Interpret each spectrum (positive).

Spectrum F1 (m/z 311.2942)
strong (>30%): 247.241 [C18H31+ loss of C2H8O2] 265.252 [C18H33O+ loss of C2H6O] 311.295 [C20H39O2+ (precursor)]
medium (5-30%): 81.071 [C6H9+] 83.085 [C6H11+] 95.087 97.065 [C6H9O+] 97.102 [C7H13+] 111.117 [C8H15+] 121.101 [C9H13+] 123.114 125.098 135.116 [C10H15+] 139.111 [C9H15O+] 149.134 248.247 266.257 270.276
Likely formula C20H38O2 ([M+H]+, ion C20H39O2+). A better scan would help confirm this. RT = 7.6 min

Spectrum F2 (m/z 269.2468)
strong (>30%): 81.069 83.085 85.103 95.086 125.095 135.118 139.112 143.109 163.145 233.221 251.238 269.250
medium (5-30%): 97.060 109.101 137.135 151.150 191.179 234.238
Composition C17H33O2+; not identified further. RT = 7.5 min

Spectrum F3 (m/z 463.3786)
strong (>30%): 165.090 [C10H13O2+] 427.357 [C29H47O2+ loss of 2 H2O]
medium (5-30%): 149.096 [C10H13O+] 166.094 177.090 [C11H13O2+] 191.107 [C12H15O2+] 205.121 428.361 445.370
weak (<5%): 203.107 219.137 231.136 345.279 [C23H37O2+] 429.363
[M+H]+ of C29H50O4; a weak lead is Cc1c(C)c2c(c(C)c1O)CCC(C)(CCCC(C)CCCC(C)(O)CCCC(C)(C)O)O2 or something close to it. Likely class: Prenol lipids. RT = 7.4 min.
Candidates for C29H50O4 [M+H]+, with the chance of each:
  Cc1c(C)c2c(c(C)c1O)CCC(C)(CCCC(C)CCCC(C)(O)CCCC(C)(C)O)O2: 0.37
  CC1=C(C)C(=O)C(CCC(C)(O)CCCC(C)CCCC(C)CCCC(C)(C)O)=C(C)C1=O: 0.10
  Cc1c(C)c2c(c(C)c1O)CCC(C)(CCCC(C)CC(O)CC(C)CCCC(C)(C)O)O2: 0.09
  Cc1c(C)c2c(c(C)c1O)CC(O)C(C)(CCCC(C)CCCC(C)CCCC(C)CO)O2 (in silico): 0.04
  other: 0.40

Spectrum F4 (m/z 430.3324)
strong (>30%): 120.081 [C8H10N+] 166.086 [C9H12NO2+] 428.344
medium (5-30%): 121.085 149.062 167.091 283.263 [C18H35O2+] 384.330 427.346 430.336 [C27H44NO3+ (precursor)]
weak (<5%): 95.086 [C7H11+] 149.094 428.278
A weak lead: FA 18:1 amide of phenylalanine, C27H43NO3, [M+H]+. RT = 7.6 min

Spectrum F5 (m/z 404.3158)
strong (>30%): 120.080 [C8H10N+] 166.086 [C9H12NO2+]
medium (5-30%): 167.092 404.318 [C25H42NO3+ (precursor)]
weak (<5%): 283.265
[M+H]+ of C25H41NO3; a weak lead is Phe-C16:0, CCCCCCCCCCCCCCCC(=O)NC(Cc1ccccc1)C(=O)O or something close to it. A better scan would help confirm this. RT = 7.5 min.
Candidates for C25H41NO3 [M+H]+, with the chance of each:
  Phe-C16:0, CCCCCCCCCCCCCCCC(=O)NC(Cc1ccccc1)C(=O)O: 0.26
  other: 0.74

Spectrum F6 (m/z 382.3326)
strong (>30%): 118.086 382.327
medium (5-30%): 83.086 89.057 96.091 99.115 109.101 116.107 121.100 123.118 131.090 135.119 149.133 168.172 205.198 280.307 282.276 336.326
Losses from the precursor: CH2O2 to 336.326. Tentative formulas, best first: C23H44NO3+, score 0.53. Top candidate: [M+H]+ of C23H43NO3. Assuming C23H44NO3+: main product ions: 336.326 C22H42NO+, 149.133 C11H17+, 121.100 C9H13+, 118.086 C5H12NO2+, 116.107 C6H14NO+, 109.101 C8H13+, 83.086 C6H11+. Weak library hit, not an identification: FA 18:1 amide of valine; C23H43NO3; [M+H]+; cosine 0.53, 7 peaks. RT = 7.5 min

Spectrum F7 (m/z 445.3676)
strong (>30%): 165.091 [C10H13O2+] 427.358 [C29H47O2+ loss of H2O]
medium (5-30%): 81.071 83.086 89.060 133.089 149.094 150.096 163.109 166.093 177.088 187.147 205.121 [C13H17O2+] 219.137 [C14H19O2+] 233.154 [C15H21O2+] 428.357 429.335 [C28H45O3+ loss of CH4] 443.332
Composition C29H49O3+; not identified further. A better scan would help confirm this. RT = 7.4 min

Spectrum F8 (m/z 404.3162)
strong (>30%): 120.080 [C8H10N+] 166.087 [C9H12NO2+]
medium (5-30%): 121.084 167.091 404.316 [C25H42NO3+ (precursor)]
weak (<5%): 166.039 239.241 359.321
Likely formula C25H41NO3 ([M+H]+, ion C25H42NO3+). A better scan would help confirm this. RT = 7.5 min.
Candidates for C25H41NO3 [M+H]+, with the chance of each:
  Phe-C16:0, CCCCCCCCCCCCCCCC(=O)NC(Cc1ccccc1)C(=O)O: 0.18
  other: 0.82

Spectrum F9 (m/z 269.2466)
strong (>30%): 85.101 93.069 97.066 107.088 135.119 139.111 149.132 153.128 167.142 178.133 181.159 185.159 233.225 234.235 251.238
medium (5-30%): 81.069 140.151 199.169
Composition C17H33O2+; not identified further. RT = 7.5 min

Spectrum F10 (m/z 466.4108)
strong (>30%): 449.384 [C25H53O6+ loss of NH3]
medium (5-30%): 85.102 [C6H13+] 89.059 133.085 177.113 236.237 [C16H30N+] 239.148 [C10H23O6+] 299.293 427.363 450.386 451.388
weak (<5%): 134.089 165.090 240.150 428.353
[M+NH4]+ of C25H52O6; a weak lead is CCCCCCCCCCCCCCCOCCOCCOCCOCCOCCO or something close to it. Likely class: Organooxygen compounds. RT = 7.6 min.
Candidates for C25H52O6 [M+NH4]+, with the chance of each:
  CCCCCCCCCCCCCCCOCCOCCOCCOCCOCCO: 0.55
  other: 0.45

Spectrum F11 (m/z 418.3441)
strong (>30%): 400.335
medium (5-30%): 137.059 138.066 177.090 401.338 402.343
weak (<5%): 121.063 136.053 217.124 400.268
Ion formula probably C25H44N3O2+. A better scan would help confirm this. RT = 7.6 min

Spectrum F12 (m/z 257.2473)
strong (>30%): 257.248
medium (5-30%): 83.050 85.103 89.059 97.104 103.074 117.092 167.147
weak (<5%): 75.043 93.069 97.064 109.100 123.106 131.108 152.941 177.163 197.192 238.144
Composition C16H33O2+; not identified further. RT = 7.6 min

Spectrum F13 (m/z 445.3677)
strong (>30%): 149.095 [C10H13O+] 165.091 [C10H13O2+] 427.358 [C29H47O2+ loss of H2O]
medium (5-30%): 137.097 150.096 163.111 [C11H15O+] 166.092 191.110 205.122 [C13H17O2+] 219.137 [C14H19O2+] 231.137 [C15H19O2+] 233.147 345.277 428.360 445.363 [C29H49O3+ (precursor)]
weak (<5%): 177.094 189.134 206.124
Composition C29H49O3+; not identified further. A better scan would help confirm this. RT = 7.5 min

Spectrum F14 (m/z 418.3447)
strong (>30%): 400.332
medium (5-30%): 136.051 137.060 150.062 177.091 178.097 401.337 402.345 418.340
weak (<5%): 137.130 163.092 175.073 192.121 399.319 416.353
By mass alone: 137.060 C8H9O2+. Tentative formulas, best first: C23H49NO3P+, score 0.24. RT = 7.5 min

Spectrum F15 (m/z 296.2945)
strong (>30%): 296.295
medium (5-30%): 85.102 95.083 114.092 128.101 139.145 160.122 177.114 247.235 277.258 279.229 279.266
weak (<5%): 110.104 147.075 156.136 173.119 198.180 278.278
Ion formula probably C19H38NO+. RT = 7.5 min

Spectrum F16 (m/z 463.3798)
strong (>30%): 165.091 [C10H13O2+] 427.356 [C29H47O2+ loss of 2 H2O]
medium (5-30%): 149.096 [C10H13O+] 163.111 [C11H15O+] 166.095 177.092 191.105 205.122 [C13H17O2+] 428.360
weak (<5%): 150.103 203.106 [C13H15O2+] 219.138 429.361 445.366 [C29H49O3+ loss of H2O]
[M+H]+ of C29H50O4; a weak lead is Cc1c(C)c2c(c(C)c1O)CCC(C)(CCCC(C)CCCC(C)(O)CCCC(C)(C)O)O2 or something close to it. Likely class: Prenol lipids. RT = 7.4 min.
Candidates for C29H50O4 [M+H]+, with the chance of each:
  Cc1c(C)c2c(c(C)c1O)CCC(C)(CCCC(C)CCCC(C)(O)CCCC(C)(C)O)O2: 0.37
  CC1=C(C)C(=O)C(CCC(C)(O)CCCC(C)CCCC(C)CCCC(C)(C)O)=C(C)C1=O: 0.10
  Cc1c(C)c2c(c(C)c1O)CCC(C)(CCCC(C)CC(O)CC(C)CCCC(C)(C)O)O2: 0.09
  Cc1c(C)c2c(c(C)c1O)CC(O)C(C)(CCCC(C)CCCC(C)CCCC(C)CO)O2 (in silico): 0.04
  other: 0.40

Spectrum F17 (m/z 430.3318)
strong (>30%): 120.081 [C8H10N+] 166.087 [C9H12NO2+]
medium (5-30%): 167.089 283.264 428.345 430.333 [C27H44NO3+ (precursor)]
weak (<5%): 121.084 410.349 427.344
A weak lead: FA 18:1 amide of phenylalanine, C27H43NO3, [M+H]+. RT = 7.6 min

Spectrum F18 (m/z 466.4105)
strong (>30%): 449.383 [C25H53O6+ loss of NH3]
medium (5-30%): 85.101 [C6H13+] 89.059 133.086 239.145 450.386 466.412 [C25H56NO6+ (precursor)]
weak (<5%): 113.133 177.110 195.122 236.238 [C16H30N+] 240.149 299.295 405.339 451.391
[M+NH4]+ of C25H52O6; a weak lead is CCCCCCCCCCCCCCCOCCOCCOCCOCCOCCO or something close to it. Likely class: Organooxygen compounds. RT = 7.6 min.
Candidates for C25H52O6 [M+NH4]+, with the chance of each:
  CCCCCCCCCCCCCCCOCCOCCOCCOCCOCCO: 0.56
  other: 0.44

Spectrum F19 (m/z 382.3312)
strong (>30%): 118.085 [C5H12NO2+] 382.331 [C23H44NO3+ (precursor)]
medium (5-30%): 85.106 100.079 109.100 [C8H13+] 119.089 127.149 132.099 135.116 [C10H15+] 181.124 237.154 255.156 257.226 264.254 336.317 337.329 364.332 380.101
A weak lead: FA 18:1 amide of valine, C23H43NO3, [M+H]+. RT = 7.5 min

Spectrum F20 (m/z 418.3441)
strong (>30%): 400.333 [C25H42N3O+ loss of H2O] 401.335
medium (5-30%): 136.051 [C6H6N3O+] 137.060 [C8H9O2+] 138.066 150.065 [C7H8N3O+] 177.090 [C11H13O2+] 178.094 418.345 [C25H44N3O2+ (precursor)]
weak (<5%): 95.087 153.055 163.077 402.343
Ion formula probably C25H44N3O2+. A better scan would help confirm this. RT = 7.6 min

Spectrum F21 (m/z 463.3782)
strong (>30%): 165.092 [C10H13O2+] 427.357 [C29H47O2+ loss of 2 H2O]
medium (5-30%): 149.096 [C10H13O+] 205.122 [C13H17O2+] 428.359 429.361
weak (<5%): 83.086 163.110 166.093 177.091 191.106 [C12H15O2+] 203.108 219.137 231.139 445.370
[M+H]+ of C29H50O4; a weak lead is Cc1c(C)c2c(c(C)c1O)CCC(C)(CCCC(C)CCCC(C)(O)CCCC(C)(C)O)O2 or something close to it. Likely class: Prenol lipids. RT = 7.5 min.
Candidates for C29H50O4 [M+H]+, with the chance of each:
  Cc1c(C)c2c(c(C)c1O)CCC(C)(CCCC(C)CCCC(C)(O)CCCC(C)(C)O)O2: 0.37
  CC1=C(C)C(=O)C(CCC(C)(O)CCCC(C)CCCC(C)CCCC(C)(C)O)=C(C)C1=O: 0.10
  Cc1c(C)c2c(c(C)c1O)CCC(C)(CCCC(C)CC(O)CC(C)CCCC(C)(C)O)O2: 0.09
  Cc1c(C)c2c(c(C)c1O)CC(O)C(C)(CCCC(C)CCCC(C)CCCC(C)CO)O2 (in silico): 0.04
  other: 0.40

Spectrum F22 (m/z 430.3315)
strong (>30%): 120.081 [C8H10N+] 166.086 [C9H12NO2+]
medium (5-30%): 121.085 167.089 283.263 [C18H35O2+] 427.338 428.346 430.333 [C27H44NO3+ (precursor)]
weak (<5%): 265.253
A weak lead: FA 18:1 amide of phenylalanine, C27H43NO3, [M+H]+. RT = 7.6 min

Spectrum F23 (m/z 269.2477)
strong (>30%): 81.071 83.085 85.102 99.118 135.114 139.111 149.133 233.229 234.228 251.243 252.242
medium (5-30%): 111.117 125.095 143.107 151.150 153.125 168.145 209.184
Ion formula probably C17H33O2+. Much of the strong signal is not assigned to this ion. RT = 7.5 min

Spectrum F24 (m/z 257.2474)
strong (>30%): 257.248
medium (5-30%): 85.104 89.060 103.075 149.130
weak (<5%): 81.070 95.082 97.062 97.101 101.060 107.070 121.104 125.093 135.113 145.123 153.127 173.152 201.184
Composition C16H33O2+; not identified further. RT = 7.6 min

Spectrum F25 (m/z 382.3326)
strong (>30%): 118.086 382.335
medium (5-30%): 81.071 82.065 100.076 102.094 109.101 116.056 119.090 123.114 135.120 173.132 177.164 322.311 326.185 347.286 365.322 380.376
Tentative formulas, best first: C23H44NO3+, score 0.55. Top candidate: [M+H]+ of C23H43NO3. Assuming C23H44NO3+: fragment formulas: 322.311 C21H40NO+, 177.164 C13H21+, 173.132 C13H17+, 118.086 C5H12NO2+, 109.101 C8H13+, 100.076 C5H10NO+, 82.065 C5H8N+. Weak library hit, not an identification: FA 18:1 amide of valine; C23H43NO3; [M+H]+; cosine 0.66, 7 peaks. RT = 7.5 min

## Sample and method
Species: Homo sapiens
MS platform: maXis impact HD
Study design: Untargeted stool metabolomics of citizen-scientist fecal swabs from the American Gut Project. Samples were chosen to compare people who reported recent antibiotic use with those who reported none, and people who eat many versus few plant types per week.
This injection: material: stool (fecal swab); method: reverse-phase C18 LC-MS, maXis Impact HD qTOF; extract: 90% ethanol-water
Study: American Gut Phase 1 - Metabolomics
